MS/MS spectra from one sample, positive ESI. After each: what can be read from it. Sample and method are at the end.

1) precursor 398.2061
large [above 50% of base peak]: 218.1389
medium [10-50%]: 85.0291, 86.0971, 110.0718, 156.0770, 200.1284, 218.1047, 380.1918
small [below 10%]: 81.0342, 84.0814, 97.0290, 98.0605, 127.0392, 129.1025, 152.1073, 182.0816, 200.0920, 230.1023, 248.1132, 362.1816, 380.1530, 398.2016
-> Best ion formula, uncertain: C22H28N3O4+. tR 0.4 min.
Peak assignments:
218.1389 C10H20NO4+ (C12H8N2 lost)
218.1047 C12H14N2O2+•
200.1284 C10H18NO3+ (C12H10N2O lost)
200.0920 C9H14NO4+ (C13H14N2 lost)
182.0816 C9H12NO3+
156.0770 C6H10N3O2+
127.0392 C6H7O3+
110.0718 C5H8N3+
97.0290 C5H5O2+
86.0971 C5H12N+
85.0291 C4H5O2+
84.0814 C5H10N+

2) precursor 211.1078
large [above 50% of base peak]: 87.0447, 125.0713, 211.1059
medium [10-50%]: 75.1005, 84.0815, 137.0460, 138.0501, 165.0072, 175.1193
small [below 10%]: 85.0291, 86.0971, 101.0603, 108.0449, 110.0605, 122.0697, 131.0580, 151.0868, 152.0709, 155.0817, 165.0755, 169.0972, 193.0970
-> Ranked ion formulas (unconfirmed): C10H15N2O3+, score 0.89. The first would be C10H14N2O3 as [M+H]+. Assuming C10H15N2O3+: fragments: 193.0970 C10H13N2O2+, 169.0972 C8H13N2O2+, 155.0817 C7H11N2O2+, 152.0709 C8H10NO2+, 151.0868 C8H11N2O+, 125.0713 C6H9N2O+, 110.0605 C6H8NO+, 108.0449 C6H6NO+, 101.0603 C5H9O2+, 87.0447 C4H7O2+, 86.0971 C5H12N+, 85.0291 C4H5O2+, 84.0815 C5H10N+. tR 0.4 min.

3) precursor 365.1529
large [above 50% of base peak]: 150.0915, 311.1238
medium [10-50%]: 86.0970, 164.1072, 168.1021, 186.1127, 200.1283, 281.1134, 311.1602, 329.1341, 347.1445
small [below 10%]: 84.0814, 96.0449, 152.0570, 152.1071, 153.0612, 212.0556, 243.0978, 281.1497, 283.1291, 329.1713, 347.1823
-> Small ions: 164.1072 C10H14NO+, 152.1071 C9H14NO+, 150.0915 C9H12NO+, 96.0449 C5H6NO+, 86.0970 C5H12N+, 84.0814 C5H10N+. tR 0.4 min.

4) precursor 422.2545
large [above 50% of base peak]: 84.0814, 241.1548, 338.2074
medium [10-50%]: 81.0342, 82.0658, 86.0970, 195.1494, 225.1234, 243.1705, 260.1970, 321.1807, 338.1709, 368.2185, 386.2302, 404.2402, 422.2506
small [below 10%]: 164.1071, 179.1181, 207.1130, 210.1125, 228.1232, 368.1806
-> Small ions: 86.0970 C5H12N+, 84.0814 C5H10N+, 82.0658 C5H8N+, 81.0342 C5H5O+. Possible markers: 84.0814 (lysine or pipecolate immonium). tR 0.4 min.

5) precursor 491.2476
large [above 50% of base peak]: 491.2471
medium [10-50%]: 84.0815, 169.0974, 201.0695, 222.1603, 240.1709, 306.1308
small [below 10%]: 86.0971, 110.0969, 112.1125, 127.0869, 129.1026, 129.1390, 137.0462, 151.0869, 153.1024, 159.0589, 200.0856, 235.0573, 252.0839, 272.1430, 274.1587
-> Small ions: 169.0974 C8H13N2O2+, 153.1024 C8H13N2O+, 151.0869 C8H11N2O+, 137.0462 C5H5N4O+, 129.1390 C7H17N2+, 129.1026 C6H13N2O+, 127.0869 C6H11N2O+, 112.1125 C7H14N+, 110.0969 C7H12N+, 86.0971 C5H12N+, 84.0815 C5H10N+. Possible markers: 84.0815 (lysine or pipecolate immonium). Ranked ion formulas (unconfirmed): C28H35N4O2S+, score 0.20. tR 0.4 min.

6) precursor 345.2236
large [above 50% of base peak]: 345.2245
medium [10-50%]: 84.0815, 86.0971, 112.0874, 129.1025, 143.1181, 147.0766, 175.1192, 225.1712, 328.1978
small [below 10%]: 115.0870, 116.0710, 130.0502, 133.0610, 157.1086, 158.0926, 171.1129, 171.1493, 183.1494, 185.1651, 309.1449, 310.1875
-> Likely formula C14H28N6O4 ([M+H]+, ion C14H29N6O4+). tR 0.5 min.
Peak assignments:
345.2245 C14H29N6O4+ (precursor)
328.1978 C14H26N5O4+ (NH3 lost)
310.1875 C14H24N5O3+ (H2O + NH3 lost)
225.1712 C11H21N4O+ (C3H8N2O3 lost)
185.1651 C10H21N2O+ (C4H8N4O3 lost)
183.1494 C10H19N2O+ (C4H10N4O3 lost)
175.1192 C6H15N4O2+ (C8H14N2O2 lost)
171.1493 C9H19N2O+ (C5H10N4O3 lost)
171.1129 C8H15N2O2+ (C6H14N4O2 lost)
158.0926 C6H12N3O2+ (C8H17N3O2 lost)
157.1086 C6H13N4O+ (C8H16N2O3 lost)
147.0766 C5H11N2O3+ (C9H18N4O lost)
143.1181 C7H15N2O+
133.0610 C4H9N2O3+
130.0502 C5H8NO3+
129.1025 C6H13N2O+
116.0710 C5H10NO2+
115.0870 C5H11N2O+
112.0874 C5H10N3+
86.0971 C5H12N+
84.0815 C5H10N+

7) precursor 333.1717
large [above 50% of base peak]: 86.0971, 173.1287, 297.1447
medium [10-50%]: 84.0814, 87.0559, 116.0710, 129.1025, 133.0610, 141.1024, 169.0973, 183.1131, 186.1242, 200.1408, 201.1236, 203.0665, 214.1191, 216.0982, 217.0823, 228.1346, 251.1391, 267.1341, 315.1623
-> Precursor loses H2O to 315.1623. Small ions: 141.1024 C7H13N2O+, 129.1025 C6H13N2O+, 116.0710 C5H10NO2+, 87.0559 C3H7N2O+, 86.0971 C5H12N+, 84.0814 C5H10N+. Possible markers: 86.0971 (leucine or isoleucine immonium), 84.0814 (lysine or pipecolate immonium). tR 0.5 min.

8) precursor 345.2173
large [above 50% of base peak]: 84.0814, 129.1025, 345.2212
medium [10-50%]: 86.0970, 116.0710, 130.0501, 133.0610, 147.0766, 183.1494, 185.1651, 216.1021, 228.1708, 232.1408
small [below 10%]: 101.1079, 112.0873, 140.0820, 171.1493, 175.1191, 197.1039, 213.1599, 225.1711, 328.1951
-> Small ions: 147.0766 C5H11N2O3+, 140.0820 C6H10N3O+, 130.0501 C5H8NO3+, 129.1025 C6H13N2O+, 116.0710 C5H10NO2+, 112.0873 C5H10N3+, 86.0970 C5H12N+, 84.0814 C5H10N+. Possible markers: 86.0970 (leucine or isoleucine immonium), 84.0814 (lysine or pipecolate immonium). tR 0.5 min.

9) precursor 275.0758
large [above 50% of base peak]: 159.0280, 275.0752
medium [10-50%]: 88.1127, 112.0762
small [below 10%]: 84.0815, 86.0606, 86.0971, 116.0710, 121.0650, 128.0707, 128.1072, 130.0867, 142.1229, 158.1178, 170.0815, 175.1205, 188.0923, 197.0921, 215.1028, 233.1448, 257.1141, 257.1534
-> [M+Na]+ of C10H12N4O4; best candidate, uncertain: Deoxyinosine, O=c1[nH]cnc2c1ncn2C1CC(O)C(CO)O1. This scan alone may not settle the call. tR 0.6 min.
Candidates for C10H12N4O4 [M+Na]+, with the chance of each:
Deoxyinosine, O=c1[nH]cnc2c1ncn2C1CC(O)C(CO)O1 51%
something else 49%
Peak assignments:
275.0752 C10H12N4NaO4+ (precursor)
170.0815 C8H12NO3+ (C2N3NaO lost)
159.0280 C5H4N4NaO+ (C5H8O3 lost)
116.0710 C5H10NO2+ (C5H2N3NaO2 lost)
112.0762 C6H10NO+ (C4H2N3NaO3 lost)
84.0815 C5H10N+ (C5H2N3NaO4 lost)

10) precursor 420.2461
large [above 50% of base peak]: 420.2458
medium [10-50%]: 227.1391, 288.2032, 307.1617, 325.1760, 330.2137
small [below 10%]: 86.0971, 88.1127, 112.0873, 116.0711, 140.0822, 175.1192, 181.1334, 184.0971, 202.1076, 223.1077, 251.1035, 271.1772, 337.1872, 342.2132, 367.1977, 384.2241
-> Precursor loses C5H8O4 to 288.2032. Small ions: 140.0822 C6H10N3O+, 116.0711 C5H10NO2+, 112.0873 C5H10N3+, 88.1127 C5H14N+, 86.0971 C5H12N+. Possible markers: 86.0971 (leucine or isoleucine immonium). Ranked ion formulas (unconfirmed): C17H34N5O7+, score 0.43. tR 0.6 min.

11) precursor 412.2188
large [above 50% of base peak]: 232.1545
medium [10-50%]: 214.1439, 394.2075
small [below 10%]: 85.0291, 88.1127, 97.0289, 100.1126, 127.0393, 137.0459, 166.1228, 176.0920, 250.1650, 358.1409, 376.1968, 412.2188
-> Best ion formula, uncertain: C17H34NO10+. tR 0.6 min.
Peak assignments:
412.2188 C17H34NO10+ (precursor)
394.2075 C17H32NO9+ (H2O lost)
376.1968 C17H30NO8+ (2 H2O lost)
232.1545 C11H22NO4+ (C6H12O6 lost)
214.1439 C11H20NO3+ (C6H14O7 lost)
176.0920 C7H14NO4+
100.1126 C6H14N+
88.1127 C5H14N+
85.0291 C4H5O2+

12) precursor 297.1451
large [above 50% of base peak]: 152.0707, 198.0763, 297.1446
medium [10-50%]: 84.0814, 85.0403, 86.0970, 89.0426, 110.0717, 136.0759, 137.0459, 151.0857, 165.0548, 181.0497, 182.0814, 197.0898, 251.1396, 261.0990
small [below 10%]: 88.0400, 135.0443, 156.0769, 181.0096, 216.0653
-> Tentatively CC(N)C(C)C(=O)NC(Cc1ccc(O)c(O)c1)C(=O)O or a related isomer (C14H20N2O5, [M+H]+). tR 0.7 min.
Peak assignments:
297.1446 C14H21N2O5+ (precursor)
261.0990 C14H15NO4+•
251.1396 C13H19N2O3+ (CH2O2 lost)
216.0653 C12H10NO3+ (C2H11NO2 lost)
198.0763 C9H12NO4+ (C5H9NO lost)
182.0814 C9H12NO3+ (C5H9NO2 lost)
181.0497 C9H9O4+ (C5H12N2O lost)
165.0548 C9H9O3+ (C5H12N2O2 lost)
152.0707 C8H10NO2+ (C6H11NO3 lost)
136.0759 C8H10NO+ (C6H11NO4 lost)
135.0443 C8H7O2+ (C6H14N2O3 lost)
88.0400 C3H6NO2+
86.0970 C5H12N+
85.0403 C3H5N2O+
84.0814 C5H10N+

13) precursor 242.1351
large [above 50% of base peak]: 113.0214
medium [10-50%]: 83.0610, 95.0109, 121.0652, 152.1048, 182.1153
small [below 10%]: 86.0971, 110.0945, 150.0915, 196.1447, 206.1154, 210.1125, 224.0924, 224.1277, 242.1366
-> Likely formula C10H21NO4 ([M+Na]+, ion C10H21NNaO4+). tR 0.7 min.
Peak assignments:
242.1366 C10H21NNaO4+ (precursor)
182.1153 C8H17NNaO2+ (C2H4O2 lost)
152.1048 C7H15NNaO+ (C3H6O3 lost)
121.0652 C8H9O+ (C2H12NNaO3 lost)
113.0214 C3H6NaO3+ (C7H15NO lost)
95.0109 C3H4NaO2+ (C7H17NO2 lost)

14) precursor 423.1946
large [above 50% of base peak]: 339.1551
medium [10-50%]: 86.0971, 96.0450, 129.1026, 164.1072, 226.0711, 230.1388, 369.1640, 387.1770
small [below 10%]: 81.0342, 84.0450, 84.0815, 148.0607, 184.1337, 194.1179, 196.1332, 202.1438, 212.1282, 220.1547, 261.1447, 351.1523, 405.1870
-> Precursor loses 3 H2O to 369.1640. Small ions: 164.1072 C10H14NO+, 129.1026 C6H13N2O+, 96.0450 C5H6NO+, 86.0971 C5H12N+, 84.0815 C5H10N+. Possible markers: 86.0971 (leucine or isoleucine immonium). tR 0.7 min.

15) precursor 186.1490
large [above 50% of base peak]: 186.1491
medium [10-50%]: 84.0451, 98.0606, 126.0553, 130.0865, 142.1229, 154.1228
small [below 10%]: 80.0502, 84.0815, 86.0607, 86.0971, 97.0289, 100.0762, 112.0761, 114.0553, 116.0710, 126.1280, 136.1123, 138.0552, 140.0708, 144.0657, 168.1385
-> Composition C10H20NO2+; not identified further. tR 0.7 min.
Peak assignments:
186.1491 C10H20NO2+ (precursor)
168.1385 C10H18NO+ (H2O lost)
154.1228 C9H16NO+ (CH4O lost)
142.1229 C8H16NO+ (C2H4O lost)
136.1123 C9H14N+ (CH6O2 lost)
130.0865 C6H12NO2+ (C4H8 lost)
126.1280 C8H16N+ (C2H4O2 lost)
116.0710 C5H10NO2+ (C5H10 lost)
114.0553 C5H8NO2+ (C5H12 lost)
112.0761 C6H10NO+ (C4H10O lost)
100.0762 C5H10NO+ (C5H10O lost)
98.0606 C5H8NO+ (C5H12O lost)
97.0289 C5H5O2+ (C5H15N lost)
86.0971 C5H12N+ (C5H8O2 lost)
86.0607 C4H8NO+ (C6H12O lost)
84.0815 C5H10N+ (C5H10O2 lost)
84.0451 C4H6NO+ (C6H14O lost)
80.0502 C5H6N+ (C5H14O2 lost)

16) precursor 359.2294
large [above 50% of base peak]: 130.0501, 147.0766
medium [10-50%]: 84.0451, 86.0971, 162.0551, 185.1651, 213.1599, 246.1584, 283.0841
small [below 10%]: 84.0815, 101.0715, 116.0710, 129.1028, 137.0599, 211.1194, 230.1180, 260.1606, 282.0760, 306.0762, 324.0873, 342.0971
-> Likely formula C16H30N4O5 ([M+H]+, ion C16H31N4O5+). Likely class: Polypeptides. tR 0.8 min.
Candidates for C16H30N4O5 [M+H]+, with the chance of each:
Val-Leu-Gln, CC(C)CC(NC(=O)C(N)C(C)C)C(=O)NC(CCC(N)=O)C(=O)O 21%
Val-Ile-Gln, CCC(C)C(NC(=O)C(N)C(C)C)C(=O)NC(CCC(N)=O)C(=O)O 12%
something else 67%
Peak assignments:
260.1606 C11H22N3O4+ (C5H9NO lost)
230.1180 C14H16NO2+ (C2H15N3O3 lost)
213.1599 C11H21N2O2+ (C5H10N2O3 lost)
185.1651 C10H21N2O+ (C6H10N2O4 lost)
162.0551 C9H8NO2+ (C7H23N3O3 lost)
147.0766 C5H11N2O3+
130.0501 C5H8NO3+
101.0715 C4H9N2O+
86.0971 C5H12N+
84.0815 C5H10N+
84.0451 C4H6NO+

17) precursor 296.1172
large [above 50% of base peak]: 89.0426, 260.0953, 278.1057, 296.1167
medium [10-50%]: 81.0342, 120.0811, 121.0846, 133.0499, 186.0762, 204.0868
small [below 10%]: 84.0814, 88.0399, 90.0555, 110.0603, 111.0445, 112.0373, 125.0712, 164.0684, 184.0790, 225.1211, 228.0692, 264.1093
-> Precursor loses 2 H2O to 260.0953. Small ions: 133.0499 C5H9O4+, 125.0712 C6H9N2O+, 120.0811 C8H10N+, 111.0445 C6H7O2+, 88.0399 C3H6NO2+, 84.0814 C5H10N+, 81.0342 C5H5O+. tR 0.8 min.

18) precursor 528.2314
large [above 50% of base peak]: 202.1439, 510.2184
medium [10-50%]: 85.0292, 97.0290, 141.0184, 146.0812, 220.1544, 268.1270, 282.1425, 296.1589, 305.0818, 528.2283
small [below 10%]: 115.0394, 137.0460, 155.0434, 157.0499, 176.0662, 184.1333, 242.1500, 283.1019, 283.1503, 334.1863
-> Likely formula C21H37NO14 ([M+H]+, ion C21H38NO14+). tR 0.8 min.
Peak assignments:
528.2283 C21H38NO14+ (precursor)
510.2184 C21H36NO13+ (H2O lost)
334.1863 C15H28NO7+ (C6H10O7 lost)
283.1019 C10H19O9+
220.1544 C10H22NO4+
202.1439 C10H20NO3+
184.1333 C10H18NO2+
157.0499 C7H9O4+
146.0812 C6H12NO3+
141.0184 C6H5O4+
115.0394 C5H7O3+
97.0290 C5H5O2+
85.0292 C4H5O2+

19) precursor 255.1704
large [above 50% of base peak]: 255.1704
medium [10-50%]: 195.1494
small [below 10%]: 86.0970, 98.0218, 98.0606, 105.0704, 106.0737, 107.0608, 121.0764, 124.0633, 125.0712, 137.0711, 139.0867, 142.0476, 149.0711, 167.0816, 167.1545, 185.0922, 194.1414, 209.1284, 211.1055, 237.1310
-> Composition C13H23N2O3+; not identified further. This scan alone may not settle the call. tR 0.9 min.
Peak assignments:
255.1704 C13H23N2O3+ (precursor)
209.1284 C11H17N2O2+ (C2H6O lost)
195.1494 C11H19N2O+ (C2H4O2 lost)
185.0922 C8H13N2O3+ (C5H10 lost)
167.1545 C10H19N2+ (C3H4O3 lost)
167.0816 C8H11N2O2+ (C5H12O lost)
139.0867 C7H11N2O+ (C6H12O2 lost)
137.0711 C7H9N2O+ (C6H14O2 lost)
125.0712 C6H9N2O+ (C7H14O2 lost)
121.0764 C7H9N2+ (C6H14O3 lost)
107.0608 C6H7N2+ (C7H16O3 lost)
105.0704 C8H9+ (C5H14N2O3 lost)
98.0606 C5H8NO+ (C8H15NO2 lost)

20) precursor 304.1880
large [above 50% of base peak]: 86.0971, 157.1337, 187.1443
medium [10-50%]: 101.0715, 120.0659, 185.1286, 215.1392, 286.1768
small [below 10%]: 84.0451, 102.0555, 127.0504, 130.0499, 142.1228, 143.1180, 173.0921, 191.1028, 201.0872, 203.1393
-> Likely formula C13H25N3O5 ([M+H]+, ion C13H26N3O5+). tR 0.9 min.
Candidates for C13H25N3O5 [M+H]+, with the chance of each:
Ile-Ala-Thr, CCC(C)C(N)C(=O)NC(C)C(=O)NC(C(=O)O)C(C)O 23%
Ile-Thr-Ala, CCC(C)C(N)C(=O)NC(C(=O)NC(C)C(=O)O)C(C)O 4%
something else 73%
Peak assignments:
286.1768 C13H24N3O4+ (H2O lost)
215.1392 C10H19N2O3+ (C3H7NO2 lost)
187.1443 C9H19N2O2+ (C4H7NO3 lost)
185.1286 C9H17N2O2+ (C4H9NO3 lost)
173.0921 C7H13N2O3+ (C6H13NO2 lost)
157.1337 C8H17N2O+ (C5H9NO4 lost)
143.1180 C7H15N2O+ (C6H11NO4 lost)
120.0659 C4H10NO3+ (C9H16N2O2 lost)
101.0715 C4H9N2O+
86.0971 C5H12N+

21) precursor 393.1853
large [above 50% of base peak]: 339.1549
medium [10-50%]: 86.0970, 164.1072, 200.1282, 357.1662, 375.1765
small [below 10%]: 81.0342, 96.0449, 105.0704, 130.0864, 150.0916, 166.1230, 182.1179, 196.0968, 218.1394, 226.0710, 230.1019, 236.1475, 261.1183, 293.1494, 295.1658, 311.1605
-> Best ion formula, uncertain: C16H29N2O9+. tR 0.9 min.
Candidates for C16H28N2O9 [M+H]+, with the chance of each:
CC(C)CC(NCC1(O)OCC(O)C1O)C(=O)NC(CCC(=O)O)C(=O)O (in silico) 12%
something else 88%
Peak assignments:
375.1765 C16H27N2O8+ (H2O lost)
357.1662 C16H25N2O7+ (2 H2O lost)
339.1549 C16H23N2O6+ (3 H2O lost)
311.1605 C15H23N2O5+ (CH6O4 lost)
295.1658 C15H23N2O4+ (CH6O5 lost)
293.1494 C15H21N2O4+ (CH8O5 lost)
230.1019 C10H16NO5+ (C6H13NO4 lost)
218.1394 C10H20NO4+ (C6H9NO5 lost)
200.1282 C10H18NO3+ (C6H11NO6 lost)
196.0968 C10H14NO3+ (C6H15NO6 lost)
182.1179 C10H16NO2+
166.1230 C10H16NO+
164.1072 C10H14NO+
150.0916 C9H12NO+
130.0864 C6H12NO2+
105.0704 C8H9+
96.0449 C5H6NO+
86.0970 C5H12N+
81.0342 C5H5O+

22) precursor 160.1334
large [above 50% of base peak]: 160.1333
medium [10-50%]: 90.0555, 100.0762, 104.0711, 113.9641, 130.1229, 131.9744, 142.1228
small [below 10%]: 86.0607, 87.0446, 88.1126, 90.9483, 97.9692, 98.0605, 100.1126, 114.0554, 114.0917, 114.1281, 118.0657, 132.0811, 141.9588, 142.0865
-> Composition C8H18NO2+; not identified further. tR 0.9 min.
Peak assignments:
160.1333 C8H18NO2+ (precursor)
142.1228 C8H16NO+ (H2O lost)
130.1229 C7H16NO+ (CH2O lost)
114.1281 C7H16N+ (CH2O2 lost)
104.0711 C4H10NO2+ (C4H8 lost)
100.1126 C6H14N+ (C2H4O2 lost)
100.0762 C5H10NO+ (C3H8O lost)
90.0555 C3H8NO2+ (C5H10 lost)
88.1126 C5H14N+ (C3H4O2 lost)
86.0607 C4H8NO+ (C4H10O lost)

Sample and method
Organism: Mus musculus
Instrument: Q Exactive
Preparation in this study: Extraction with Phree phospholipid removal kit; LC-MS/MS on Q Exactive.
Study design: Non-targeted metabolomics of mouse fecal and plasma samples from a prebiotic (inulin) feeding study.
Run details: material: feces; treatment: inulin prebiotic; extract: Phree phospholipid removal kit
Data set: Plasma and Fecal Samples
Accession: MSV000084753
